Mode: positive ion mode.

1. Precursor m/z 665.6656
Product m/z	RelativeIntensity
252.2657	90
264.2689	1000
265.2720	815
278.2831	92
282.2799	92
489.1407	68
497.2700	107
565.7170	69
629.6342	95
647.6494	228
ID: Tentative composition C43H86NO3+. The selected precursor is its M+1 isotope peak.

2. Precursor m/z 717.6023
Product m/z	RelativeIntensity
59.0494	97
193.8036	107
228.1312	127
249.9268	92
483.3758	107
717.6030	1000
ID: Composition C43H82NaO6+; not identified further. Another ion of the same compound would help confirm this.

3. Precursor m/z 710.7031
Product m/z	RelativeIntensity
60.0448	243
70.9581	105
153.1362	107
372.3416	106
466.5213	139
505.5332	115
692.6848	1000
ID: Tentative composition C45H92NO4+.

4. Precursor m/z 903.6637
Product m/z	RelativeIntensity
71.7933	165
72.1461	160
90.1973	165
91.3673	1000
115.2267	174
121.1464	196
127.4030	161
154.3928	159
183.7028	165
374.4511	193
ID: Tentative composition C59H92KO4+. Another ion of the same compound would help confirm this. Much of the strong signal is not assigned to this ion.

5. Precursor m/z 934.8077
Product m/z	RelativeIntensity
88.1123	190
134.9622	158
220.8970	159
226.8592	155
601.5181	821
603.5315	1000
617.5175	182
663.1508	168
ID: Tentative composition C57H108NO8+.

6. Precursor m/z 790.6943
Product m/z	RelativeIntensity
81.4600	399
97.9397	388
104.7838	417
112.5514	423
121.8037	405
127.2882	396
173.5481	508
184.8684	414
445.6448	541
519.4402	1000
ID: Tentative composition C49H92NO6+.

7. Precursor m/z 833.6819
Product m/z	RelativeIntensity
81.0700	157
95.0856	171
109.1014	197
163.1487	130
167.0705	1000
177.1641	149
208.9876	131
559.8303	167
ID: Likely formula C58H88O3 ([M+H]+, ion C58H89O3+). (p = 0.72).
Possible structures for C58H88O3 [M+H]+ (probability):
- 2-decaprenyl-6-methoxy-3-methyl-1,4-benzoquinone, COC1=CC(=O)C(C)=C(CC=C(C)CCC=C(C)CCC=C(C)CCC=C(C)CCC=C(C)CCC=C(C)CCC=C(C)CCC=C(C)CCC=C(C)CCC=C(C)C)C1=O, p=0.43
- COC1=CC(=O)C(CC=C(C)CCC=C(C)CCC=C(C)CCC=C(C)CCC=C(C)CCC=C(C)CCC=C(C)CCC=C(C)CCC=C(C)CCC=C(C)C)=C(C)C1=O, p=0.16
- something else, p=0.41
Assigned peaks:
- 81.0700: C6H9+
- 95.0856: C7H11+
- 109.1014: C8H13+
- 163.1487: C12H19+
- 167.0705: C9H11O3+
- 177.1641: C13H21+

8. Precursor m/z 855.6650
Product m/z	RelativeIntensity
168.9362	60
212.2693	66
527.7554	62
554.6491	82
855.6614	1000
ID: Tentative composition C58H88NaO3+. Another ion of the same compound would help confirm this.

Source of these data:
Source: Homo sapiens
Mass spectrometer: Thermo Q Exactive Orbitrap
Preparation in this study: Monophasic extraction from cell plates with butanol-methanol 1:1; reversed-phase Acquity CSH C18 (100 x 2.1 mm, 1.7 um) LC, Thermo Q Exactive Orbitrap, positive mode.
Extract: butanol-methanol 1:1
Strain: 22Rv1
Material: prostate cancer cells
Genotype: wild type control
This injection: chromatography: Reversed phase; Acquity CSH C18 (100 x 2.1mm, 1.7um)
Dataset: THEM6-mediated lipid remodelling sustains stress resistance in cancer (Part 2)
